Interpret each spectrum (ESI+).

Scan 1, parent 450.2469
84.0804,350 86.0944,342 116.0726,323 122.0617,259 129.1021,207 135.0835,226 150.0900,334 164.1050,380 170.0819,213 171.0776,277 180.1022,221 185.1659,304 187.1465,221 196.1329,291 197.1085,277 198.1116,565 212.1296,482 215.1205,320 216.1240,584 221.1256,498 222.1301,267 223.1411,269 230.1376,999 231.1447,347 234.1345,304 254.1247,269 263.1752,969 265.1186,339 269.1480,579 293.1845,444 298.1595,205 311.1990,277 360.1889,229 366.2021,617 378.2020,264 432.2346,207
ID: Losses from the precursor: H2O to 432.2346. Fragments with one fitting formula: 170.0819 C8H12NO3+, 84.0804 C5H10N+. Possible markers: 84.0804 (lysine or pipecolate immonium). No formula scored well. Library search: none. RT = 82 s

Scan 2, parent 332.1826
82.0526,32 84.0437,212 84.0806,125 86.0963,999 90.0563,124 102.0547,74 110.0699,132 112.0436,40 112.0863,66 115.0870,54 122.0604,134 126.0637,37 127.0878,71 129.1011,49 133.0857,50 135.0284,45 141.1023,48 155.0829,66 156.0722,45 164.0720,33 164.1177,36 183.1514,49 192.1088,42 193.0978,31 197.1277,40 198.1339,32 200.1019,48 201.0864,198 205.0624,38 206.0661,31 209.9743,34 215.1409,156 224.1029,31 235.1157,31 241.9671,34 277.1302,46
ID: C14H26N3O6+; most likely C14H25N3O6 as [M+H]+. No structure assigned. This scan alone may not settle the call. RT = 85 s.
Peak assignments: 84.0437 = C4H6NO+; 84.0806 = C5H10N+; 86.0963 = C5H12N+; 102.0547 = C4H8NO2+; 112.0863 = C5H10N3+; 115.0870 = C5H11N2O+; 122.0604 = C7H8NO+; 133.0857 = C6H13O3+; 135.0284 = C4H7O5+; 141.1023 = C7H13N2O+; 197.1277 = C10H17N2O2+; 200.1019 = C8H14N3O3+; 201.0864 = C8H13N2O4+; 215.1409 = C13H17N3+•

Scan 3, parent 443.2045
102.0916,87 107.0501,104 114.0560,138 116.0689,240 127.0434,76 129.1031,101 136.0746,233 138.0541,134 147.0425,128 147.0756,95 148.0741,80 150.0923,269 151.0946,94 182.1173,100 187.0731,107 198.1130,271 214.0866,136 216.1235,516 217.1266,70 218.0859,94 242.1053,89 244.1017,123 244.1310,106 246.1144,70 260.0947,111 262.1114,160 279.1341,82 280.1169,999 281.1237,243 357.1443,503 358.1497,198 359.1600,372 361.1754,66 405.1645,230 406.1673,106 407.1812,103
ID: C20H31N2O9+; most likely C20H30N2O9 as [M+H]+. No structure assigned. RT = 91 s.
Peak assignments: 102.0916 = C5H12NO+; 107.0501 = C7H7O+; 129.1031 = C6H13N2O+; 138.0541 = C7H8NO2+; 147.0756 = C5H11N2O3+; 182.1173 = C10H16NO2+; 198.1130 = C10H16NO3+; 214.0866 = C13H12NO2+; 216.1235 = C10H18NO4+; 244.1017 = C7H18NO8+; 262.1114 = C17H14N2O+•; 279.1341 = C14H19N2O4+; 280.1169 = C14H18NO5+; 281.1237 = C11H21O8+; 357.1443 = C19H21N2O5+ (loss of CH10O4); 359.1600 = C19H23N2O5+ (loss of CH8O4); 361.1754 = C19H25N2O5+ (loss of CH6O4); 407.1812 = C20H27N2O7+ (loss of 2 H2O)
Ranked candidates for C20H30N2O9 [M+H]+: CC(C)C(NC(=O)C(Cc1ccc(O)cc1)NCC(=O)C(O)C(O)C(O)CO)C(=O)O (in silico) (0.06); CC(C)C(NC(=O)C(Cc1ccc(O)cc1)NCC1(O)OC(CO)C(O)C1O)C(=O)O (in silico) (0.05); other (0.89)

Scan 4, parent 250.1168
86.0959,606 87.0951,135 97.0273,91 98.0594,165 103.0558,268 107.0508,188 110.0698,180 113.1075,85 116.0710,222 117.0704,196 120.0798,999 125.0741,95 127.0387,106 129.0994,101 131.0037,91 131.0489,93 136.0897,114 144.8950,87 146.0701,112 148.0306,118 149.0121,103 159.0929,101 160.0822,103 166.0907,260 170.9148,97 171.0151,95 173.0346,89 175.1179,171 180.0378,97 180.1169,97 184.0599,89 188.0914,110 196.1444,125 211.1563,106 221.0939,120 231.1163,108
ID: Ion formula probably C10H17N3NaO3+. Another ion of the same compound would help confirm this. RT = 98 s.
Peak assignments: 86.0959 = C5H12N+; 98.0594 = C5H8NO+; 110.0698 = C3H9N3Na+; 113.1075 = C6H13N2+; 116.0710 = C5H10NO2+; 117.0704 = C9H9+; 120.0798 = C8H10N+; 127.0387 = C6H7O3+; 131.0489 = C9H7O+; 180.0378 = C5H7N3NaO3+ (loss of C5H10); 188.0914 = C9H13N2NaO+•

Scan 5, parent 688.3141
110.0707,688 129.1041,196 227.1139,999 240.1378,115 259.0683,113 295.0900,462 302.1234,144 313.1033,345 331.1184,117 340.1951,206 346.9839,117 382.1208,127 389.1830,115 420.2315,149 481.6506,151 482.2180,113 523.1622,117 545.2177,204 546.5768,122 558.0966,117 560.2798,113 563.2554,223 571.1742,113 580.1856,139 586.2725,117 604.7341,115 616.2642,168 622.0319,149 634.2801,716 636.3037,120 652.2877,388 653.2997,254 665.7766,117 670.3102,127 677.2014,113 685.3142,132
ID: Losses from the precursor: 3 H2O to 634.2801. Fragments with one fitting formula: 110.0707 C5H8N3+. Possible markers: 110.0707 (histidine immonium). No formula scored well. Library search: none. RT = 106 s

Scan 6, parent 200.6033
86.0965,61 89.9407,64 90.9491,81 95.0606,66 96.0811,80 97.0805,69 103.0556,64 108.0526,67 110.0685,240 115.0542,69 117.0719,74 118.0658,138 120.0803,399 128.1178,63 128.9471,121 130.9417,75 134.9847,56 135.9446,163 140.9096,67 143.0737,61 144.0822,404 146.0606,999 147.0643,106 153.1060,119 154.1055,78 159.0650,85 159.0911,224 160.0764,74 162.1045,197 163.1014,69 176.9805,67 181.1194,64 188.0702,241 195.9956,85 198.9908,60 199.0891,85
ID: No formula scored well. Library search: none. RT = 121 s

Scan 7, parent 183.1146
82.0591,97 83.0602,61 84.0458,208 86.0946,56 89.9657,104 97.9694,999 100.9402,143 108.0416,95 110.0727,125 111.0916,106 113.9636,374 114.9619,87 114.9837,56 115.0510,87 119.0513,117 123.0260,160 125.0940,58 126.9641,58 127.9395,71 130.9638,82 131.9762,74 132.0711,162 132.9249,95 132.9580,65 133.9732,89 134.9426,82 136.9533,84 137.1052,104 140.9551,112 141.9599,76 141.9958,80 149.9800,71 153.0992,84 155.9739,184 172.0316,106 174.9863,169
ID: Fragments with one fitting formula: 111.0916 C6H11N2+, 83.0602 C4H7N2+. No formula scored well. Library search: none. RT = 128 s

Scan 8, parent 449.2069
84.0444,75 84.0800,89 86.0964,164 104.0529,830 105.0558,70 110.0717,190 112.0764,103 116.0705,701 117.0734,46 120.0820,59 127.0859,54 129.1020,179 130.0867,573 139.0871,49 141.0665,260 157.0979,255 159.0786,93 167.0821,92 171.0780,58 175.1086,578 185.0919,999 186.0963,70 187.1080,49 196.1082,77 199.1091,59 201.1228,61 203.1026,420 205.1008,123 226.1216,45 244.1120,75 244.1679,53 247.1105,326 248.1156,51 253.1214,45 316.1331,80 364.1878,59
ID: [M+H]+ of C18H32N4O7S; a weak lead is CSCCC(NC(=O)C(NC(=O)C(N)C(C)O)C(C)O)C(=O)N1CCCC1C(=O)O or something close to it. Likely class: Carboxylic acids and derivatives. RT = 139 s.
Peak assignments: 84.0444 = C4H6NO+; 84.0800 = C5H10N+; 86.0964 = C5H12N+; 104.0529 = C4H10NS+; 110.0717 = C5H8N3+; 112.0764 = C6H10NO+; 116.0705 = C5H10NO2+; 127.0859 = C6H11N2O+; 129.1020 = C6H13N2O+; 130.0867 = C6H12NO2+; 139.0871 = C7H11N2O+; 141.0665 = C6H9N2O2+; 157.0979 = C7H13N2O2+; 167.0821 = C8H11N2O2+; 175.1086 = C7H15N2O3+; 185.0919 = C8H13N2O3+; 187.1080 = C8H15N2O3+; 196.1082 = C9H14N3O2+; 201.1228 = C9H17N2O3+; 203.1026 = C8H15N2O4+; 247.1105 = C10H19N2O3S+; 316.1331 = C13H22N3O4S+
Ranked candidates for C18H32N4O7S [M+H]+: CSCCC(NC(=O)C(NC(=O)C(N)C(C)O)C(C)O)C(=O)N1CCCC1C(=O)O (0.57); other (0.43)

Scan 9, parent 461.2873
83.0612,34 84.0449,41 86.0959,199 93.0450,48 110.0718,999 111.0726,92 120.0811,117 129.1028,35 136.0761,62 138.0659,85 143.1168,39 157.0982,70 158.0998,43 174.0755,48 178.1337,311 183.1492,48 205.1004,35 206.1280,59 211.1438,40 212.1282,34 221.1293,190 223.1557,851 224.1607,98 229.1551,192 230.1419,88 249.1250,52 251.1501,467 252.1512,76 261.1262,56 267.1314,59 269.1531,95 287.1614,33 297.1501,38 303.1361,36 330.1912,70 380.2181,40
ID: Fragments with one fitting formula: 138.0659 C6H8N3O+, 136.0761 C8H10NO+, 120.0811 C8H10N+, 86.0959 C5H12N+. Possible markers: 86.0959 (leucine or isoleucine immonium). No formula scored well. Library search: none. RT = 150 s

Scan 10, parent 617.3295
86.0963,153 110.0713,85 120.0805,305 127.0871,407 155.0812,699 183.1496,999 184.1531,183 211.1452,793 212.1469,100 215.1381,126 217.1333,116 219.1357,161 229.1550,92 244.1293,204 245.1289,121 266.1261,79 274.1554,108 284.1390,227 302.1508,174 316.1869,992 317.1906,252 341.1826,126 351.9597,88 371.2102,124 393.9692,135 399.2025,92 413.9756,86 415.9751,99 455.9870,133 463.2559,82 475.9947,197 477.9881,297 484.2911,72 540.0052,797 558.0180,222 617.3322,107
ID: C30H45N6O8+; most likely C30H44N6O8 as [M+H]+. No structure assigned. Likely class: Polypeptides. RT = 158 s.
Peak assignments: 86.0963 = C5H12N+; 110.0713 = C5H8N3+; 120.0805 = C8H10N+; 127.0871 = C6H11N2O+; 155.0812 = C7H11N2O2+; 183.1496 = C10H19N2O+; 211.1452 = C11H19N2O2+; 215.1381 = C10H19N2O3+; 217.1333 = C13H17N2O+; 219.1357 = C10H15N6+; 229.1550 = C11H21N2O3+; 244.1293 = C10H18N3O4+; 245.1289 = C14H17N2O2+; 274.1554 = C15H20N3O2+; 284.1390 = C16H18N3O2+; 302.1508 = C16H20N3O3+; 316.1869 = C14H26N3O5+; 341.1826 = C15H25N4O5+; 371.2102 = C22H29NO4+•; 463.2559 = C23H35N4O6+; 617.3322 = C30H45N6O8+ precursor
Ranked candidates for C30H44N6O8 [M+H]+: CCC(C)C(NC(=O)C1CCCN1C(=O)C(Cc1ccccc1)NC(=O)C1CCCN1C(=O)CN)C(=O)NC(CO)C(=O)O (in silico) (0.08); CC(C)CC(NC(=O)C1CCCN1C(=O)C(Cc1ccccc1)NC(=O)C1CCCN1C(=O)CN)C(=O)NC(CO)C(=O)O (in silico) (0.05); other (0.87)

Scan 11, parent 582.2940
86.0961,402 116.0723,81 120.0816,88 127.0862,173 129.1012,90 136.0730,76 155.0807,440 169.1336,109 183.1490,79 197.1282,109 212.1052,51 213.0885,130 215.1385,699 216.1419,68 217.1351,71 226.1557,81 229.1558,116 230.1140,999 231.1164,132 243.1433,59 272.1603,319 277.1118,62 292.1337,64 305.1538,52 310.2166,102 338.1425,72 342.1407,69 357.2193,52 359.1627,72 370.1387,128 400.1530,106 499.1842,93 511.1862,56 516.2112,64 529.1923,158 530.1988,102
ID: Fragments with one fitting formula: 120.0816 C8H10N+, 86.0961 C5H12N+. Possible markers: 86.0961 (leucine or isoleucine immonium). No formula scored well. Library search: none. RT = 160 s

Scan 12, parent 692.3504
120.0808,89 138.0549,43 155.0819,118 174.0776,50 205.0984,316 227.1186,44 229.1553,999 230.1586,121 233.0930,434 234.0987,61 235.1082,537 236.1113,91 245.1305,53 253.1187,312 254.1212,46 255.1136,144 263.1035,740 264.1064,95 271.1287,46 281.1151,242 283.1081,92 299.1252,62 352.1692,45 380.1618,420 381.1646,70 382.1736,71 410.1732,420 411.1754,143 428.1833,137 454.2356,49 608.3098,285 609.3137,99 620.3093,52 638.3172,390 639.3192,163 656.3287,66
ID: Losses from the precursor: 3 H2O to 638.3172. Fragments with one fitting formula: 120.0808 C8H10N+. No formula scored well. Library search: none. RT = 167 s

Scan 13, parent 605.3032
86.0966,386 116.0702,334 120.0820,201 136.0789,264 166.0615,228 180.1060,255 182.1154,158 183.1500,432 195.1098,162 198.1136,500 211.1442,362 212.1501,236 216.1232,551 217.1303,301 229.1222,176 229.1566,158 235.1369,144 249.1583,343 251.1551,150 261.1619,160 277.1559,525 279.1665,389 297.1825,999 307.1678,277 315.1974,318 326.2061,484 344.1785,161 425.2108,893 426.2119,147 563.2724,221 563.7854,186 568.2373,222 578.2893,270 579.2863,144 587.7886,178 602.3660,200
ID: Fragments with one fitting formula: 116.0702 C5H10NO2+, 86.0966 C5H12N+. Possible markers: 86.0966 (leucine or isoleucine immonium). No formula scored well. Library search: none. RT = 170 s

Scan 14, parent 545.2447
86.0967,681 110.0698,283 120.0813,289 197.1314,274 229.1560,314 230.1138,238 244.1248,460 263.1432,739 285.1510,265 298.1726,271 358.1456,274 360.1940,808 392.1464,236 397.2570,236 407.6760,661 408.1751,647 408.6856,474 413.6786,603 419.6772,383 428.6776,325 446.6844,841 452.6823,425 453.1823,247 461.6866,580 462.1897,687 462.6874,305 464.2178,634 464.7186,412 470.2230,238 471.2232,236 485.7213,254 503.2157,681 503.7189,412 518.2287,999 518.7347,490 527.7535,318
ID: Fragments with one fitting formula: 120.0813 C8H10N+, 86.0967 C5H12N+. Possible markers: 120.0813 (phenylalanine immonium), 86.0967 (leucine or isoleucine immonium). No formula scored well. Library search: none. RT = 180 s

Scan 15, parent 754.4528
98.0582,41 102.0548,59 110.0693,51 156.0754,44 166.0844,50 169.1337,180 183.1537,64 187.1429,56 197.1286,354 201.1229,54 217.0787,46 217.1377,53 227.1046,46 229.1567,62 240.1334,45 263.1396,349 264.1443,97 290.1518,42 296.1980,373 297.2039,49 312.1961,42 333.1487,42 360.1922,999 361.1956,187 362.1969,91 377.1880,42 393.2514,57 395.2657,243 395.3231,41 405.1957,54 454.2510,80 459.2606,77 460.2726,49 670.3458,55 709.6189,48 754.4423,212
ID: C39H60N7O8+; most likely C39H59N7O8 as [M+H]+. No structure assigned. Likely class: Polypeptides. RT = 182 s.
Peak assignments: 102.0548 = C4H8NO2+; 169.1337 = C9H17N2O+; 197.1286 = C10H17N2O2+; 201.1229 = C9H17N2O3+; 227.1046 = C11H11N6+; 240.1334 = C11H18N3O3+; 263.1396 = C14H19N2O3+; 312.1961 = C20H26NO2+; 333.1487 = C22H21O3+; 395.3231 = C18H43N4O5+; 459.2606 = C24H35N4O5+; 460.2726 = C27H34N5O2+; 754.4423 = C39H60N7O8+ precursor
Ranked candidates for C39H59N7O8 [M+H]+: CC(C)C(N)C(=O)N1CCCC1C(=O)NC(C(=O)NC(C(=O)N1CCCC1C(=O)N1CCCC1C(=O)NC(Cc1ccccc1)C(=O)O)C(C)C)C(C)C (in silico) (0.19); CC(C)C(NC(=O)C1CCCN1)C(=O)NC(C(=O)NC(C(=O)N1CCCC1C(=O)N1CCCC1C(=O)NC(Cc1ccccc1)C(=O)O)C(C)C)C(C)C (in silico) (0.03); other (0.78)

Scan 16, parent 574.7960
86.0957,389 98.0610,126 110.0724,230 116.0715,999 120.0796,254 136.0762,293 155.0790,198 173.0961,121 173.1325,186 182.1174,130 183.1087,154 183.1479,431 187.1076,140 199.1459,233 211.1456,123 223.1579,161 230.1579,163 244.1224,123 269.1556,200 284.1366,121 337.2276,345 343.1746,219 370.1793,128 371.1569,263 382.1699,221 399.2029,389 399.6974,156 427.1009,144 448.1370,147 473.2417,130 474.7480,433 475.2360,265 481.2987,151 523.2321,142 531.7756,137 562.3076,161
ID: Fragments with one fitting formula: 173.1325 C13H17+, 136.0762 C8H10NO+, 116.0715 C5H10NO2+, 98.0610 C5H8NO+, 86.0957 C5H12N+. Possible markers: 136.0762 (tyrosine immonium), 86.0957 (leucine or isoleucine immonium). No formula scored well. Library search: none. RT = 184 s

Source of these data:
Organism or sample type: Cutibacterium acnes
MS platform: maXis
Time: 72 h anaerobic incubation
Method: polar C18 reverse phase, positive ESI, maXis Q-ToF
Material: bacterial culture
Medium: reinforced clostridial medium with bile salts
Extract: methanol
Strain: Propionibacterium acnes HL025PA2
Project: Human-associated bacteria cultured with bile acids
